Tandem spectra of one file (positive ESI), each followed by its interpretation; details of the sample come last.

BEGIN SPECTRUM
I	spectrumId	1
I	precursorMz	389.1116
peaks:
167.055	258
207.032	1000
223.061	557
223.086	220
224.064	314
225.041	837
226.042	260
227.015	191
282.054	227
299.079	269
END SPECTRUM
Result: Tentative composition C20H16F3N2O3+. This scan alone may not settle the call. (p = 0.82). Retention time: 6.5 min.
Candidates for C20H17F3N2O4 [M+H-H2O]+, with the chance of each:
- floctafenine, O=C(OCC(O)CO)c1ccccc1Nc1ccnc2c(C(F)(F)F)cccc12, p=0.14
- none of these, p=0.86
Annotated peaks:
- 299.079: C17H10F3N2+ (loss of C3H6O3)

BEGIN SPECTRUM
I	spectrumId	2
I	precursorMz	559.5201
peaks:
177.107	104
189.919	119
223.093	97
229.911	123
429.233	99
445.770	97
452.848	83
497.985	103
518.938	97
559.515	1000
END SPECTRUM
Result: Tentative composition C34H68N2NaO2+. This ion alone may not settle the call. Retention time: 10.3 min.

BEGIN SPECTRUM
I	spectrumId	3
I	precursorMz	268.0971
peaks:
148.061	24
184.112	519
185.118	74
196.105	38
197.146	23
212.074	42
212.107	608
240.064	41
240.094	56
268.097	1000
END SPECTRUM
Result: The ion is C16H14NO3+. (p = 1.00). Retention time: 4.8 min.
Candidates, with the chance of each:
- Coumarin 343, O=C(O)c1cc2cc3c4c(c2oc1=O)CCCN4CCC3 as [M+H-H2O]+, p=0.30
- Cc1cc(=O)oc2c1c(=O)n1c3c(cccc23)CCC1 as [M+H]+, p=0.04
- none of these, p=0.66
Annotated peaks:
- 268.097: precursor
- 240.064: C14H10NO3+ (loss of C2H4)
- 212.107: C14H14NO+ (loss of C2O2)
- 184.112: C13H14N+ (loss of C3O3)

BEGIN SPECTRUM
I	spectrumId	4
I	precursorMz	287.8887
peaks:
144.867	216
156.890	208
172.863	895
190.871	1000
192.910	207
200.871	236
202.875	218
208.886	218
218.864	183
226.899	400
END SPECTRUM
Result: Tentative composition C4H5Cl2KNO5S+. This scan alone may not settle the call. Retention time: 12.5 min.

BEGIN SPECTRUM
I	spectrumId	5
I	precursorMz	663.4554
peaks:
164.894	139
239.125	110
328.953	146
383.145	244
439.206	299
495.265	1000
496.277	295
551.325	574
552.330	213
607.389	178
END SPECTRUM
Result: C42H64O4P+; most likely C42H63O4P as [M+H]+. No structure assigned. This scan alone may not settle the call. (p = 0.73). Retention time: 10.3 min.
Candidates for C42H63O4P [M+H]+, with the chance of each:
- Tris(2,4-di-tert-butylphenyl)phosphate, CC(C)(C)c1ccc(OP(=O)(Oc2ccc(C(C)(C)C)cc2C(C)(C)C)Oc2ccc(C(C)(C)C)cc2C(C)(C)C)c(C(C)(C)C)c1, p=0.35
- none of these, p=0.65
Annotated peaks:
- 607.389: C38H56O4P+ (loss of C4H8)
- 551.325: C34H48O4P+ (loss of C8H16)
- 495.265: C30H40O4P+ (loss of C12H24)
- 439.206: C26H32O4P+

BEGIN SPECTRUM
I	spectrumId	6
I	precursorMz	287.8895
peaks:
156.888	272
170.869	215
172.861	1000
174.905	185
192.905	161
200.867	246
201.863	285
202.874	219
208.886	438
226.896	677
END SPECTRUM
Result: Tentative composition C4H5Cl2KNO5S+. This scan alone may not settle the call. Much of the strong signal is not assigned to this ion. Retention time: 12.5 min.

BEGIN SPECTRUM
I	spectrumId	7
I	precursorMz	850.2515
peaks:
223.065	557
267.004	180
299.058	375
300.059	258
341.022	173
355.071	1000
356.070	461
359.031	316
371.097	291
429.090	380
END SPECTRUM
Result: Likely siloxane background ion. (p = 0.95). Retention time: 9.5 min.

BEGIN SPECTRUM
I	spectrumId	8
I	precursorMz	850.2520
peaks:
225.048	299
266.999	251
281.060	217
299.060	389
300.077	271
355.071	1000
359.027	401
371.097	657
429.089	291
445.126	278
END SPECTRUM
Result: Likely siloxane background ion. This scan alone may not settle the call. (p = 0.93). Retention time: 9.5 min.

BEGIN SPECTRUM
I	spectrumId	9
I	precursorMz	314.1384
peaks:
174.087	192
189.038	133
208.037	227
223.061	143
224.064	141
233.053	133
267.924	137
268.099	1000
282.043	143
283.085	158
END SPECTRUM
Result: Tentatively Coumarin 314, CCOC(=O)c1cc2cc3c4c(c2oc1=O)CCCN4CCC3 (C18H19NO4, [M+H]+). Retention time: 5.7 min.

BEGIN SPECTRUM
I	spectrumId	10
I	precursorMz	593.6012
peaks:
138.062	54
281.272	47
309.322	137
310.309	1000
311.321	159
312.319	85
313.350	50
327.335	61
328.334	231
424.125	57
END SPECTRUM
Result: Tentative composition C38H77N2O2+. This scan alone may not settle the call. (p = 0.73). Retention time: 9.5 min.
Candidates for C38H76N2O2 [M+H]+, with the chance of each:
- CCCCCCCCCCCCCCCCCC(=O)NCCNC(=O)CCCCCCCCCCCCCCCCC, p=0.29
- CC(C)CCCCCCCCCCCCCCC(=O)NCCNC(=O)CCCCCCCCCCCCCCC(C)C, p=0.06
- none of these, p=0.65
Annotated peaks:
- 327.335: C20H43N2O+
- 310.309: C20H40NO+

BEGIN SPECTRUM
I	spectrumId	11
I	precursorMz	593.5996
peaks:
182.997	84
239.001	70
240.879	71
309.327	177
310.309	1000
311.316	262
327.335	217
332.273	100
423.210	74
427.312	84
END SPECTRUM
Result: Tentative composition C38H77N2O2+. This scan alone may not settle the call. (p = 0.73). Retention time: 9.4 min.
Candidates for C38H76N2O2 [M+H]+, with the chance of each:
- CCCCCCCCCCCCCCCCCC(=O)NCCNC(=O)CCCCCCCCCCCCCCCCC, p=0.29
- CC(C)CCCCCCCCCCCCCCC(=O)NCCNC(=O)CCCCCCCCCCCCCCC(C)C, p=0.06
- none of these, p=0.65
Annotated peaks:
- 327.335: C20H43N2O+
- 310.309: C20H40NO+
- 309.327: C20H41N2+

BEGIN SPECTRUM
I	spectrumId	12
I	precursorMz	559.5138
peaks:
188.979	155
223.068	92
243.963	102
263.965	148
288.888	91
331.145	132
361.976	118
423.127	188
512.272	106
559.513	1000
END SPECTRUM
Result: Tentative composition C34H68N2NaO2+. This ion alone may not settle the call. Retention time: 11.0 min.

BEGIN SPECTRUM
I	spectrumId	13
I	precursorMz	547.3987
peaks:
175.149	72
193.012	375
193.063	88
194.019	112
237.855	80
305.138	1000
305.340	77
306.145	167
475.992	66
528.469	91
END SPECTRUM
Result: C33H55O6+; most likely C33H54O6 as [M+H]+. No structure assigned. Likely class: Benzene and substituted derivatives. (p = 0.89). Retention time: 9.9 min.
Candidates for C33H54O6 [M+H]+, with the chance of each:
- Tris(2-ethylhexyl)trimellitate, CCCCC(CC)COC(=O)c1ccc(C(=O)OCC(CC)CCCC)c(C(=O)OCC(CC)CCCC)c1, p=0.45
- trioctyl benzene-1,2,4-tricarboxylate, CCCCCCCCOC(=O)c1ccc(C(=O)OCCCCCCCC)c(C(=O)OCCCCCCCC)c1, p=0.22
- none of these, p=0.33
Annotated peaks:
- 305.138: C17H21O5+
- 193.012: C9H5O5+
- 175.149: C13H19+

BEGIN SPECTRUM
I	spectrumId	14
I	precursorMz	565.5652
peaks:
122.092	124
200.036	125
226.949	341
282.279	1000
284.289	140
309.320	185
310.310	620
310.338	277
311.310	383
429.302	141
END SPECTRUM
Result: Tentative composition C36H73N2O2+. Much of the strong signal is not assigned to this ion. Retention time: 11.4 min.

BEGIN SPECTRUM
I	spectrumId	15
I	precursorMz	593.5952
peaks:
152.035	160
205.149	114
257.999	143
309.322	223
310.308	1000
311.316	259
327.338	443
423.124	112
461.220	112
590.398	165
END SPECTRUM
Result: C38H77N2O2+; most likely C38H76N2O2 as [M+H]+. No structure assigned. (p = 0.74). Retention time: 9.4 min.
Candidates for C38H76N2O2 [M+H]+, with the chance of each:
- CCCCCCCCCCCCCCCCCC(=O)NCCNC(=O)CCCCCCCCCCCCCCCCC, p=0.39
- CC(C)CCCCCCCCCCCCCCC(=O)NCCNC(=O)CCCCCCCCCCCCCCC(C)C, p=0.05
- none of these, p=0.56
Annotated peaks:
- 327.338: C20H43N2O+
- 310.308: C20H40NO+

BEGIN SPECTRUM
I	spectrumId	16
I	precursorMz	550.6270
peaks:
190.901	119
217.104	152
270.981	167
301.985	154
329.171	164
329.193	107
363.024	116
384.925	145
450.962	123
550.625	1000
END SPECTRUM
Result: Tentative composition C38H80N+. This scan alone may not settle the call. Much of the strong signal is not assigned to this ion. Retention time: 10.7 min.

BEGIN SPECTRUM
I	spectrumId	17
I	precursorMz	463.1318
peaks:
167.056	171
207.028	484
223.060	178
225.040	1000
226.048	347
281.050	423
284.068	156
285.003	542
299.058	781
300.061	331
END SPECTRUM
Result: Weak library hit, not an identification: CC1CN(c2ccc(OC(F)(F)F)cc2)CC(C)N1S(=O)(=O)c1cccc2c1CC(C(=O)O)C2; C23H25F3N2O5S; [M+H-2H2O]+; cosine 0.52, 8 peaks. No confident formula. Retention time: 7.2 min.

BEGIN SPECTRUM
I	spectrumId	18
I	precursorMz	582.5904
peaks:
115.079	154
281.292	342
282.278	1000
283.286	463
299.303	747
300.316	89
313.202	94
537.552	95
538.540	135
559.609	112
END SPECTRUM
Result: Tentative composition C36H76N3O2+. (p = 0.70). Retention time: 10.4 min.
Candidates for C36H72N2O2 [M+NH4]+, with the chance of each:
- N-[2-(hexadecanoylamino)ethyl]octadecanamide, CCCCCCCCCCCCCCCCCC(=O)NCCNC(=O)CCCCCCCCCCCCCCC, p=0.48
- none of these, p=0.52
Annotated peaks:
- 299.303: C18H39N2O+
- 282.278: C18H36NO+

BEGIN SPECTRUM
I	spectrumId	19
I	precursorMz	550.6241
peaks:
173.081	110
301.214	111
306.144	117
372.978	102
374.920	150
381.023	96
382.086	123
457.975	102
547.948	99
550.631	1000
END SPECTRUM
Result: Tentative composition C38H80N+. This scan alone may not settle the call. Retention time: 10.5 min.

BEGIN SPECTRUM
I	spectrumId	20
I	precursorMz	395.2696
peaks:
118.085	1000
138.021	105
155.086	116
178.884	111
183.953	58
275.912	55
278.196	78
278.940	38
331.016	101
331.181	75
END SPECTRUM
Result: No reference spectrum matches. Tentative formulas, best first: C25H35N2O2+ 0.40. Low-mass fragments fit 155.086 C12H11+, 118.085 C5H12NO2+. Retention time: 4.3 min.

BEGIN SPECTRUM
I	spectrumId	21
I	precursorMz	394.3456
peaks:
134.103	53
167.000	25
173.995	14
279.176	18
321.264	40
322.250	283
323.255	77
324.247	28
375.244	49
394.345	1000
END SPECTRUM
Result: Tentatively DODPA, CC(C)(C)CC(C)(C)c1ccc(Nc2ccc(C(C)(C)CC(C)(C)C)cc2)cc1 (C28H43N, [M+H]+). This scan alone may not settle the call. (p = 0.66). Retention time: 9.1 min.
Candidates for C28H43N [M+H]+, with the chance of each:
- DODPA, CC(C)(C)CC(C)(C)c1ccc(Nc2ccc(C(C)(C)CC(C)(C)C)cc2)cc1, p=0.66
- CCCCCC(C)(C)c1ccc(Nc2ccc(C(C)(C)CCCCC)cc2)cc1, p=0.11
- CCC(C)(C)C(C)(C)c1ccc(Nc2ccc(C(C)(C)C(C)(C)CC)cc2)cc1, p=0.04
- none of these, p=0.19
Annotated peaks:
- 394.345: precursor
- 322.250: C23H32N+ (loss of C5H12)

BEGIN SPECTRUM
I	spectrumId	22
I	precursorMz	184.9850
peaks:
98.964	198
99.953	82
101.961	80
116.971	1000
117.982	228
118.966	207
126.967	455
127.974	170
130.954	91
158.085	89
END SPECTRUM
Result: Likely inorganic or metal-containing ion. (p = 0.80). Retention time: 10.2 min.

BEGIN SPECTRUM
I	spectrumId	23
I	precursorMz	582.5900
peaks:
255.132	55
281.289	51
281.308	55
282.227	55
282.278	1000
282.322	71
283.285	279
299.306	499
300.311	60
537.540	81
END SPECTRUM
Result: [M+NH4]+ of C36H72N2O2; a weak lead is N-[2-(hexadecanoylamino)ethyl]octadecanamide, CCCCCCCCCCCCCCCCCC(=O)NCCNC(=O)CCCCCCCCCCCCCCC or something close to it. This scan alone may not settle the call. (p = 0.67). Retention time: 10.4 min.
Candidates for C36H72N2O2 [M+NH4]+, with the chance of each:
- N-[2-(hexadecanoylamino)ethyl]octadecanamide, CCCCCCCCCCCCCCCCCC(=O)NCCNC(=O)CCCCCCCCCCCCCCC, p=0.67
- none of these, p=0.33
Annotated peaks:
- 299.306: C18H39N2O+
- 282.278: C18H36NO+

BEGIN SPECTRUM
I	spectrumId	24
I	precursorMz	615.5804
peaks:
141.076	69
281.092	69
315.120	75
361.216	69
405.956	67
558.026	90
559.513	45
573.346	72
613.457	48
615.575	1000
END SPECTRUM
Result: Tentative composition C38H76N2NaO2+. This ion alone may not settle the call. Retention time: 9.5 min.

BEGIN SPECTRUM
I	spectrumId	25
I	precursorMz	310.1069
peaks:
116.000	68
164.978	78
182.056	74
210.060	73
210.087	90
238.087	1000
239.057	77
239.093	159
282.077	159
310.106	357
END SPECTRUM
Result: Tentative composition C18H16NO4+. (p = 0.58). Retention time: 2.7 min.
Annotated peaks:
- 310.106: precursor
- 282.077: C16H12NO4+ (loss of C2H4)
- 238.087: C15H12NO2+ (loss of C3H4O2)

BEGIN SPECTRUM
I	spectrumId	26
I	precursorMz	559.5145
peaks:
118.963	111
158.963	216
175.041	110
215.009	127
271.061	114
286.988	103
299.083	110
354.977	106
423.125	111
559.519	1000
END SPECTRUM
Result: Tentative composition C34H68N2NaO2+. This ion alone may not settle the call. Retention time: 10.9 min.

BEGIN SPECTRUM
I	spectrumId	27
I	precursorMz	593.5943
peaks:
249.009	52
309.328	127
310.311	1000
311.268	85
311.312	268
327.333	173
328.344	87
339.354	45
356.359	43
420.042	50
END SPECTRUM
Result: Tentative composition C38H77N2O2+. This scan alone may not settle the call. (p = 0.72). Retention time: 9.5 min.
Candidates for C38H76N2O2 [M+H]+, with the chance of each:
- CCCCCCCCCCCCCCCCCC(=O)NCCNC(=O)CCCCCCCCCCCCCCCCC, p=0.28
- CC(C)CCCCCCCCCCCCCCC(=O)NCCNC(=O)CCCCCCCCCCCCCCC(C)C, p=0.05
- none of these, p=0.67
Annotated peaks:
- 311.268: C18H35N2O2+
- 310.311: C20H40NO+
- 309.328: C20H41N2+

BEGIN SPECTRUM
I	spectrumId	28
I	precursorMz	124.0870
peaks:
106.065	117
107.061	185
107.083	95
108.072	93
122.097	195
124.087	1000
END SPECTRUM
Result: The ion is C6H10N3+. This scan alone may not settle the call. Retention time: 12.3 min.

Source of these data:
MS platform: maXis
Preparation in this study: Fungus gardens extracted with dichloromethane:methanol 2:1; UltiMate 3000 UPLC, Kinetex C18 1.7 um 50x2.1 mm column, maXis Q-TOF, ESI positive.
Study design: Fungus garden extracts from Trachymyrmex septentrionalis ant colonies were profiled by LC-MS/MS to test an ion identity networking workflow. The design is observational across colonies, with methanol blanks and a standard mix.
Run type: standard
Material: standard mix
Method: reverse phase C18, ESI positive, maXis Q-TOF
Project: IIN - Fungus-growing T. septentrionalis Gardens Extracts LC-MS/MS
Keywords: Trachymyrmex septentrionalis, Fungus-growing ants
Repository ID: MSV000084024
